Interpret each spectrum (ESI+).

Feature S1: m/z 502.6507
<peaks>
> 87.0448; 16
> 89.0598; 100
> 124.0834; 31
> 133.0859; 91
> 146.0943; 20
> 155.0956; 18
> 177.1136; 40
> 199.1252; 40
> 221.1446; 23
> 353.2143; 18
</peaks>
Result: By mass alone: 89.0598 C4H9O2+, 87.0448 C4H7O2+. Possible markers: 89.0598 (polyethylene glycol unit). No formula scored well. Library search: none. Elutes at 3.8 min.

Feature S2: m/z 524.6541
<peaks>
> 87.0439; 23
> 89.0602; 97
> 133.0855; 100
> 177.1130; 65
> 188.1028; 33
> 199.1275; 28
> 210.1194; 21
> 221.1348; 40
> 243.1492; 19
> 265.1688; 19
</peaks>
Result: By mass alone: 89.0602 C4H9O2+, 87.0439 C4H7O2+. Possible markers: 89.0602 (polyethylene glycol unit). No formula scored well. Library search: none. Elutes at 3.8 min.

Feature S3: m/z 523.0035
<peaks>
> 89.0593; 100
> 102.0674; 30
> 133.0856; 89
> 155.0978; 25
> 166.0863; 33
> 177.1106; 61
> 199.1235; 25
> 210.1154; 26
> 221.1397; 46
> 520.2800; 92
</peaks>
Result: By mass alone: 89.0593 C4H9O2+. Possible markers: 89.0593 (polyethylene glycol unit). No formula scored well. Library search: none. Elutes at 3.8 min.

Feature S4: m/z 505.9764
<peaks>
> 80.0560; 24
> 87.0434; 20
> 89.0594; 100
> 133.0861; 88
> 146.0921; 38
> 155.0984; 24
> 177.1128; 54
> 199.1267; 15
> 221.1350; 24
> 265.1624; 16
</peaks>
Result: By mass alone: 89.0594 C4H9O2+, 87.0434 C4H7O2+. Possible markers: 89.0594 (polyethylene glycol unit). No formula scored well. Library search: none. Elutes at 3.8 min.

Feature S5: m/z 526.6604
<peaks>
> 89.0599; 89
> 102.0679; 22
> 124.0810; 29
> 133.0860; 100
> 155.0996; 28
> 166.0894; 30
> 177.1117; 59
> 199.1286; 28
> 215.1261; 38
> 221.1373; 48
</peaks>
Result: By mass alone: 89.0599 C4H9O2+. Possible markers: 89.0599 (polyethylene glycol unit). No formula scored well. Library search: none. Elutes at 3.8 min.

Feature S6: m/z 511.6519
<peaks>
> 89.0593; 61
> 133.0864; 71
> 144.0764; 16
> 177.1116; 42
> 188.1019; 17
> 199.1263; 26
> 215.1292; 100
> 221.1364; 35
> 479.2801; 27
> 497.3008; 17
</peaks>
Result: By mass alone: 89.0593 C4H9O2+. Possible markers: 89.0593 (polyethylene glycol unit). No formula scored well. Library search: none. Elutes at 3.8 min.

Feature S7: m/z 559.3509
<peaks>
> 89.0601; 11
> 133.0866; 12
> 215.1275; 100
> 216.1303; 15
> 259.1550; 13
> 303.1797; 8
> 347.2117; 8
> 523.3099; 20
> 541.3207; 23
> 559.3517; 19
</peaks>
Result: By mass alone: 89.0601 C4H9O2+. No formula scored well. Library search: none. Elutes at 3.8 min.

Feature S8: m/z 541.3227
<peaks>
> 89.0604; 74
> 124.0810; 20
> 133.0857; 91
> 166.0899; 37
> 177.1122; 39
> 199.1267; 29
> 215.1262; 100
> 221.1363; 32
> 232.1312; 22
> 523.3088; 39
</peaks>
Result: Ion C25H49O12+, likely [M+H]+ of C25H48O12; structure open. This scan alone may not settle the call. Estimated probability 0.88. Elutes at 3.8 min.
Chance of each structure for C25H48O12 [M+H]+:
O=C(O)CCCCCCCC(=O)OCCOCCOCCOCCOCCOCCOCCOCCO (in silico): 15%
something else: 85%
Peak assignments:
89.0604 C4H9O2+
215.1262 C11H19O4+
523.3088 C25H47O11+ loss of H2O

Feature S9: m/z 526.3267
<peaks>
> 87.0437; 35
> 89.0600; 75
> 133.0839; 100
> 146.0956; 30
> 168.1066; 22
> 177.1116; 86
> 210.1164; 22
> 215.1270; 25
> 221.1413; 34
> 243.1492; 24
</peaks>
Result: By mass alone: 146.0956 C10H12N+, 89.0600 C4H9O2+, 87.0437 C4H7O2+. Possible markers: 89.0600 (polyethylene glycol unit). No formula scored well. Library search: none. Elutes at 3.8 min.

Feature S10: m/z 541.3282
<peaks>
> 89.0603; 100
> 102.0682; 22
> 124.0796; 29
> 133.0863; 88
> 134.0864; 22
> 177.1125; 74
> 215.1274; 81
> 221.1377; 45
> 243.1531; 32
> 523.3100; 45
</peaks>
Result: By mass alone: 89.0603 C4H9O2+. Possible markers: 89.0603 (polyethylene glycol unit). No formula scored well. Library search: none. Elutes at 3.8 min.

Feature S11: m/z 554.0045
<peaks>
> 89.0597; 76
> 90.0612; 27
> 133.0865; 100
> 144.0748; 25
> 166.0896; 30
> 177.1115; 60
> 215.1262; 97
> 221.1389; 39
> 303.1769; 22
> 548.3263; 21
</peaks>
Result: By mass alone: 89.0597 C4H9O2+. Possible markers: 89.0597 (polyethylene glycol unit). No formula scored well. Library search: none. Elutes at 3.8 min.

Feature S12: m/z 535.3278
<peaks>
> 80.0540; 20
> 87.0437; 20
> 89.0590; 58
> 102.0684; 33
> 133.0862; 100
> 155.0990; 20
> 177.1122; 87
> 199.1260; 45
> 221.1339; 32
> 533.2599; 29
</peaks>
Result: Best ion formula, uncertain: C30H47O8+. This scan alone may not settle the call. Estimated probability 0.78. Elutes at 3.8 min.
Peak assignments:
87.0437 C4H7O2+

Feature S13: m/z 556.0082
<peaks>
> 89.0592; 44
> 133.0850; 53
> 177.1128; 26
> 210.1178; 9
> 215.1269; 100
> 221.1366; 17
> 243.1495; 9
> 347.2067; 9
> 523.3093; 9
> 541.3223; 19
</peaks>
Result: By mass alone: 89.0592 C4H9O2+. Possible markers: 89.0592 (polyethylene glycol unit). No formula scored well. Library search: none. Elutes at 3.8 min.

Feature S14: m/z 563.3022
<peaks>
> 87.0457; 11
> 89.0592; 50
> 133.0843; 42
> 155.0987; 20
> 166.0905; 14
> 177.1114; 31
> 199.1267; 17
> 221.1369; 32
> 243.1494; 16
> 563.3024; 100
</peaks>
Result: Best ion formula, uncertain: C27H47O12+. This scan alone may not settle the call. Elutes at 3.8 min.

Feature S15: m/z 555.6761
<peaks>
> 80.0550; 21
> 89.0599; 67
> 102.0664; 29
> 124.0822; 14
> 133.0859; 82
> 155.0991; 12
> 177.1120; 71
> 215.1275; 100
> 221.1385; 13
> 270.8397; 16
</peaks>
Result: By mass alone: 89.0599 C4H9O2+. Possible markers: 89.0599 (polyethylene glycol unit). No formula scored well. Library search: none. Elutes at 3.8 min.

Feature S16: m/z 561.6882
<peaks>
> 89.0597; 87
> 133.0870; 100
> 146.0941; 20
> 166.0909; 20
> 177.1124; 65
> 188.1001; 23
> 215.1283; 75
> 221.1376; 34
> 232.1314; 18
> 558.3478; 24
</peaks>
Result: By mass alone: 89.0597 C4H9O2+. Possible markers: 89.0597 (polyethylene glycol unit). No formula scored well. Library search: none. Elutes at 3.8 min.

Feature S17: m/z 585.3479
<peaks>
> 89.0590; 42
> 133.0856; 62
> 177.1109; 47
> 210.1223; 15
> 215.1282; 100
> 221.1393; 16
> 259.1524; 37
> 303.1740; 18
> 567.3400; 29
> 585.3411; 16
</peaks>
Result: Ion C27H53O13+, likely [M+H]+ of C27H52O13; structure open. Estimated probability 0.76. Elutes at 3.9 min.
Chance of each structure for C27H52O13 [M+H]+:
O=C(O)CCCCCCCC(=O)OCCOCCOCCOCCOCCOCCOCCOCCOCCO (in silico): 10%
C#CCOCCOCCOCCOCCOCCOCCOCCOCCOCCOCCOCCOCCO: 6%
something else: 84%
Peak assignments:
89.0590 C4H9O2+
215.1282 C11H19O4+
221.1393 C10H21O5+
259.1524 C13H23O5+
303.1740 C22H23O+
567.3400 C27H51O12+ loss of H2O
585.3411 C27H53O13+ precursor

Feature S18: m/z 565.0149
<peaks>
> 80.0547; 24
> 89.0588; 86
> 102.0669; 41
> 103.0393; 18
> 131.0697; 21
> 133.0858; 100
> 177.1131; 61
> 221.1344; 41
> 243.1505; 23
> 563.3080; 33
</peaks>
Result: By mass alone: 103.0393 C4H7O3+, 89.0588 C4H9O2+. Possible markers: 89.0588 (polyethylene glycol unit). No formula scored well. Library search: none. Elutes at 3.9 min.

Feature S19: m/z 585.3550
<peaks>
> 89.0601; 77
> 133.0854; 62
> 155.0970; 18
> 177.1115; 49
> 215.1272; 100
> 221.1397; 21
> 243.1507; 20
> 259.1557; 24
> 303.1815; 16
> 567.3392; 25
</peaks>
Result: By mass alone: 89.0601 C4H9O2+. Possible markers: 89.0601 (polyethylene glycol unit). No formula scored well. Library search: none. Elutes at 3.9 min.

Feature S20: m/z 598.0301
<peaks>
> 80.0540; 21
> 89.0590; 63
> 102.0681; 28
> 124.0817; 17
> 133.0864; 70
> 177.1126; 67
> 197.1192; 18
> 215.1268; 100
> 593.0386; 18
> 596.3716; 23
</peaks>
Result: By mass alone: 89.0590 C4H9O2+. Possible markers: 89.0590 (polyethylene glycol unit). No formula scored well. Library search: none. Elutes at 3.9 min.

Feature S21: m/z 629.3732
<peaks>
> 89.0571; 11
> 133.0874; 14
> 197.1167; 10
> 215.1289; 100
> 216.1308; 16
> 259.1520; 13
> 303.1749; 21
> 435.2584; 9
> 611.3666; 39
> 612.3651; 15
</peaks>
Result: Best ion formula, uncertain: C29H57O14+. This scan alone may not settle the call. Elutes at 3.9 min.

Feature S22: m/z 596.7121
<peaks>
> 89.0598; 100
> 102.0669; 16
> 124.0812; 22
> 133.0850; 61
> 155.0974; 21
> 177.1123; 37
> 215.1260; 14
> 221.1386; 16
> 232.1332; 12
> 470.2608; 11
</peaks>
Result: By mass alone: 89.0598 C4H9O2+. Possible markers: 89.0598 (polyethylene glycol unit). No formula scored well. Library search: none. Elutes at 3.9 min.

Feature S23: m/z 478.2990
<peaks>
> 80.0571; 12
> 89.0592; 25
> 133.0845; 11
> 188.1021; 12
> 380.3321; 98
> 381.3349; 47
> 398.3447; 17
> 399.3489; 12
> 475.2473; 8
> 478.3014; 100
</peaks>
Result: By mass alone: 89.0592 C4H9O2+. Possible markers: 89.0592 (polyethylene glycol unit). No formula scored well. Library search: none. Elutes at 3.9 min.

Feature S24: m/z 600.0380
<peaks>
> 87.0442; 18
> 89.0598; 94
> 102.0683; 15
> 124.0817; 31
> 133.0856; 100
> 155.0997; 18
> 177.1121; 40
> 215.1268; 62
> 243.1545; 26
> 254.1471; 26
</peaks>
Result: By mass alone: 89.0598 C4H9O2+, 87.0442 C4H7O2+. Possible markers: 89.0598 (polyethylene glycol unit). No formula scored well. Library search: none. Elutes at 3.9 min.

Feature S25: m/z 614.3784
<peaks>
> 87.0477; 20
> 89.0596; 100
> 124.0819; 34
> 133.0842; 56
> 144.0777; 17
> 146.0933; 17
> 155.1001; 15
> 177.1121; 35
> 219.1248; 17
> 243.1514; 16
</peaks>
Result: Best ion formula, uncertain: C28H56NO13+. This scan alone may not settle the call. Elutes at 3.9 min.

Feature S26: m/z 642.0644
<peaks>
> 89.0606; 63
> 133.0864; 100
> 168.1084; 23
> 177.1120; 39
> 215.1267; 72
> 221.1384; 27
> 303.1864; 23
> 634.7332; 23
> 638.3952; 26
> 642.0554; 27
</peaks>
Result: No formula scored well. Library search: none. Elutes at 3.9 min.

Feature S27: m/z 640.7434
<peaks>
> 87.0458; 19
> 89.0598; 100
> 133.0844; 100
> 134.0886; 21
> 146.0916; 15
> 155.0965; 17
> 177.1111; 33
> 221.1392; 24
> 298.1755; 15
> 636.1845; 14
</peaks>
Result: By mass alone: 146.0916 C5H12N3O2+, 89.0598 C4H9O2+. Possible markers: 89.0598 (polyethylene glycol unit). No formula scored well. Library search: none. Elutes at 3.9 min.

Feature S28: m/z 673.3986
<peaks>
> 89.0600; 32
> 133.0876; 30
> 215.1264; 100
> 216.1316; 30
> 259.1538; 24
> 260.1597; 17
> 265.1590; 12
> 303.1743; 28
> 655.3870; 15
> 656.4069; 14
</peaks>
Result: Best ion formula, uncertain: C31H61O15+. This scan alone may not settle the call. Estimated probability 0.80. Elutes at 3.9 min.
Peak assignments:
89.0600 C4H9O2+
215.1264 C11H19O4+
259.1538 C13H23O5+
265.1590 C19H21O+
303.1743 C22H23O+
655.3870 C31H59O14+ loss of H2O

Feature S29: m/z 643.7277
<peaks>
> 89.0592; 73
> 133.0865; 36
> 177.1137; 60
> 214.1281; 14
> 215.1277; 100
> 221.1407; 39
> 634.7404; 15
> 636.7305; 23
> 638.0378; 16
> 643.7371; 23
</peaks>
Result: By mass alone: 89.0592 C4H9O2+. Possible markers: 89.0592 (polyethylene glycol unit). No formula scored well. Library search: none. Elutes at 3.9 min.

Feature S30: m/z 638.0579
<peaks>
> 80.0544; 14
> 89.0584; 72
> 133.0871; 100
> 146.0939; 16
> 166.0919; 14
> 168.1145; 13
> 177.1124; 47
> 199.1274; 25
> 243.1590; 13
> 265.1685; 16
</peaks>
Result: No formula scored well. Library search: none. Elutes at 3.9 min.

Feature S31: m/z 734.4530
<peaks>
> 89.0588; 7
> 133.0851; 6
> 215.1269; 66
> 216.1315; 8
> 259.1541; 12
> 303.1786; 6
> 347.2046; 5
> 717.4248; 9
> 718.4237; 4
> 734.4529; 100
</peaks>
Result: Ion C33H68NO16+, likely [M+NH4]+ of C33H64O16; structure open. Estimated probability 0.82. Elutes at 4.0 min.
Peak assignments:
89.0588 C4H9O2+
215.1269 C11H19O4+
259.1541 C13H23O5+
303.1786 C15H27O6+
347.2046 C17H31O7+
717.4248 C33H65O16+ loss of NH3
718.4237 C32H64NO16+ loss of CH4
734.4529 C33H68NO16+ precursor

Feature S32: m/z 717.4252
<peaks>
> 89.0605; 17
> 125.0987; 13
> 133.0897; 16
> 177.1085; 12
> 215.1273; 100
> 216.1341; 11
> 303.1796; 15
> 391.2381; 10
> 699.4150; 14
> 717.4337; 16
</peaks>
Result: Ion C33H65O16+, likely [M+H]+ of C33H64O16; structure open. This scan alone may not settle the call. Estimated probability 0.89. Elutes at 4.0 min.
Chance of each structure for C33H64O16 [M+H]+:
O=C(O)CCCCCCCC(=O)OCCOCCOCCOCCOCCOCCOCCOCCOCCOCCOCCOCCO (in silico): 7%
O=C(CCCCCCCC(=O)OCCOCCOCCOCCOCCOCCO)OCCOCCOCCOCCOCCOCCO (in silico): 3%
something else: 90%
Peak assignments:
89.0605 C4H9O2+
215.1273 C11H19O4+
303.1796 C15H27O6+
699.4150 C33H63O15+ loss of H2O
717.4337 C33H65O16+ precursor

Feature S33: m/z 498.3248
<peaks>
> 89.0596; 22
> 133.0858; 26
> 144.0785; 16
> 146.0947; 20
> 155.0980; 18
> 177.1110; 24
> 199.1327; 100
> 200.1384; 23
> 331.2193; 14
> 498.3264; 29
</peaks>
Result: Best ion formula, uncertain: C23H48NO10+. This scan alone may not settle the call. Estimated probability 0.73. Elutes at 4.0 min.
Peak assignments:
89.0596 C4H9O2+
199.1327 C11H19O3+
498.3264 C23H48NO10+ precursor

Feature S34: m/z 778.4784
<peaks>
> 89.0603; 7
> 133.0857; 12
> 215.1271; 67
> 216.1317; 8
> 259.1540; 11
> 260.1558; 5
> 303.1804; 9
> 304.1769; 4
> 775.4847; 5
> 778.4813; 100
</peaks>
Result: Ion C35H72NO17+, likely [M+NH4]+ of C35H68O17; structure open. This scan alone may not settle the call. Estimated probability 0.91. Elutes at 4.0 min.
Chance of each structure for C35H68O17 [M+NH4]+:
O=C(O)CCCCCCCC(=O)OCCOCCOCCOCCOCCOCCOCCOCCOCCOCCOCCOCCOCCO (in silico): 18%
something else: 82%
Peak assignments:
89.0603 C4H9O2+
215.1271 C11H19O4+
259.1540 C13H23O5+
303.1804 C15H27O6+
778.4813 C35H72NO17+ precursor

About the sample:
Organism or sample type: Homo sapiens
Acquired on: maXis
Study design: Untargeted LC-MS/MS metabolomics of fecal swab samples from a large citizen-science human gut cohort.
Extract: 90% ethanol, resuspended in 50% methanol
Clinical group: healthy
Material: feces
Project: AmericanGut3K dataset
